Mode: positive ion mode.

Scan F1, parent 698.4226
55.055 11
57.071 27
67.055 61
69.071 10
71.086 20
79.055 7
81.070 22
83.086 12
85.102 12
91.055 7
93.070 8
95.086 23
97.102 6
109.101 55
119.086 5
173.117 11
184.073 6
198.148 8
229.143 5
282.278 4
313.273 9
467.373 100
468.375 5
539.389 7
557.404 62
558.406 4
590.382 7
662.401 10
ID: Neutral losses: C2H8NO4P to 557.404. By mass alone: 173.117 C9H17O3+, 109.101 C8H13+, 97.102 C7H13+, 95.086 C7H11+, 93.070 C7H9+, 91.055 C7H7+, 85.102 C6H13+, 83.086 C6H11+, 81.070 C6H9+, 79.055 C6H7+, 71.086 C5H11+. Collision energy 27.5.

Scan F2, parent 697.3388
57.034 2 C3H5O+
61.029 4 C2H5O2+
67.055 2 C5H7+
69.034 3 C4H5O+
73.029 3 C3H5O2+
79.055 2 C6H7+
81.034 5 C5H5O+
81.070 3 C6H9+
83.086 2 C6H11+
85.029 7 C4H5O2+
91.040 3 C3H7O3+
91.055 4 C7H7+
93.070 3 C7H9+
95.050 2 C6H7O+
97.029 4 C5H5O2+
101.024 2 C4H5O3+
105.070 2 C8H9+
119.086 2 C9H11+
133.101 2 C10H13+
147.117 2 C11H15+
157.101 2 C12H13+
177.054 2 C10H9O3+
193.122 3 C12H17O2+
211.133 2 C12H19O3+
243.084 2 C9H16NaO6+
251.125 2 C12H20NaO4+
469.204 14 C21H34NaO10+
697.339 100 C33H54NaO14+ precursor
ID: A weak lead: MGDG 24:4;O4, C33H54O14, [M+Na]+. Confidence 0.52. Collision energy 27.5.

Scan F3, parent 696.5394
55.055 5 C4H7+
67.055 12 C5H7+
69.071 7 C5H9+
79.055 9 C6H7+
81.070 11 C6H9+
82.066 6 C5H8N+
83.086 5 C6H11+
85.029 4 C4H5O2+
91.055 8 C7H7+
93.070 10 C7H9+
94.065 17 C6H8N+
95.073 8
95.086 9 C7H11+
96.081 6 C6H10N+
105.070 6 C8H9+
107.086 5 C8H11+
119.086 6 C9H11+
121.101 6 C9H13+
245.226 5 C18H29+
250.252 6 C17H32N+
262.252 100 C18H32N+
272.258 5 C16H34NO2+
280.263 6 C18H34NO+
504.476 4 C33H62NO2+
516.477 32 C34H62NO2+
518.492 8 C34H64NO2+
534.487 8 C34H64NO3+
696.539 7 C40H74NO8+ precursor
ID: A weak lead: HexCer 34:3;O2, C40H73NO8, [M+H]+. Confidence 0.56. Collision energy 27.5.

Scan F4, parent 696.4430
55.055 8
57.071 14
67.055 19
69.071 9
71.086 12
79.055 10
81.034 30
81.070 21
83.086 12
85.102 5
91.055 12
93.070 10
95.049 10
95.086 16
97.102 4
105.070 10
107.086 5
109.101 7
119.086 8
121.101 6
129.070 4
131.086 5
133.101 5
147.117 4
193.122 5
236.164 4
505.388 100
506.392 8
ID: Tentative formulas, best first: C34H67NO11P+, score 0.47. By mass alone: 121.101 C9H13+, 119.086 C9H11+, 109.101 C8H13+, 105.070 C8H9+, 95.086 C7H11+, 95.049 C6H7O+, 93.070 C7H9+, 91.055 C7H7+, 85.102 C6H13+, 83.086 C6H11+, 81.070 C6H9+, 81.034 C5H5O+, 79.055 C6H7+, 71.086 C5H11+, 69.071 C5H9+. Collision energy 27.5.

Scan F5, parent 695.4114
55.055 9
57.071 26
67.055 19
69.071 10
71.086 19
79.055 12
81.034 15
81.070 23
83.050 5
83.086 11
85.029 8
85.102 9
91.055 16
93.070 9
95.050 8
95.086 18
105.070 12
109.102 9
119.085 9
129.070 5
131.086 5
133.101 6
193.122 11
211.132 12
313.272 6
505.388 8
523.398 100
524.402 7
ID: Tentative formulas, best first: C34H64O12P+, score 0.22. By mass alone: 133.101 C10H13+, 119.085 C9H11+, 109.102 C8H13+, 105.070 C8H9+, 95.086 C7H11+, 95.050 C6H7O+, 93.070 C7H9+, 91.055 C7H7+, 85.102 C6H13+, 85.029 C4H5O2+, 83.086 C6H11+, 83.050 C5H7O+, 81.070 C6H9+, 81.034 C5H5O+, 79.055 C6H7+, 71.086 C5H11+, 69.071 C5H9+, 67.055 C5H7+. Collision energy 27.5.

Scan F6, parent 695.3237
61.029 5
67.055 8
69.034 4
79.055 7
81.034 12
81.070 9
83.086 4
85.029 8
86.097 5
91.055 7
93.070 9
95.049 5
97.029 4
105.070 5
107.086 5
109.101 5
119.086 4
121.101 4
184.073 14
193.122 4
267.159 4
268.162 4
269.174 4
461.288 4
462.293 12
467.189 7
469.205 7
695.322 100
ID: By mass alone: 121.101 C9H13+, 119.086 C9H11+, 109.101 C8H13+, 107.086 C8H11+, 105.070 C8H9+, 97.029 C5H5O2+, 95.049 C6H7O+, 93.070 C7H9+, 91.055 C7H7+, 86.097 C5H12N+, 85.029 C4H5O2+, 83.086 C6H11+, 81.070 C6H9+, 81.034 C5H5O+, 79.055 C6H7+, 67.055 C5H7+. Collision energy 27.5.

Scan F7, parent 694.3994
55.055 7 C4H7+
57.034 11 C3H5O+
67.055 22 C5H7+
69.071 6 C5H9+
79.055 19 C6H7+
81.034 37 C5H5O+
81.070 14 C6H9+
83.050 6 C5H7O+
83.086 11 C6H11+
91.055 12 C7H7+
93.070 25 C7H9+
95.050 14 C6H7O+
95.086 6 C7H11+
97.065 7 C6H9O+
97.101 6 C7H13+
105.070 7 C8H9+
107.086 18 C8H11+
119.086 8 C9H11+
121.101 7 C9H13+
135.117 28 C10H15+
145.101 6 C11H13+
175.111 5 C12H15O+
193.122 13 C12H17O2+
255.159 58 C14H23O4+
267.159 38 C15H23O4+
421.258 9
447.273 100
448.277 7
ID: Ion C33H60NO14+, likely [M+NH4]+ of C33H56O14; structure open. Confidence 0.95. Collision energy 27.5.

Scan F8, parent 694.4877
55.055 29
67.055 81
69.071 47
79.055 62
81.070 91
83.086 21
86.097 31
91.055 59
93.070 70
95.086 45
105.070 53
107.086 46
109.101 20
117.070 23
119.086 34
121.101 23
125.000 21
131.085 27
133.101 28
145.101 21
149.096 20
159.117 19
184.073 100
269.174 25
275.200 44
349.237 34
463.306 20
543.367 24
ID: By mass alone: 159.117 C12H15+, 149.096 C10H13O+, 145.101 C11H13+, 133.101 C10H13+, 131.085 C10H11+, 121.101 C9H13+, 119.086 C9H11+, 117.070 C9H9+, 109.101 C8H13+, 107.086 C8H11+, 105.070 C8H9+, 95.086 C7H11+, 93.070 C7H9+, 91.055 C7H7+, 86.097 C5H12N+, 83.086 C6H11+, 81.070 C6H9+, 79.055 C6H7+, 69.071 C5H9+, 67.055 C5H7+. Collision energy 27.5.
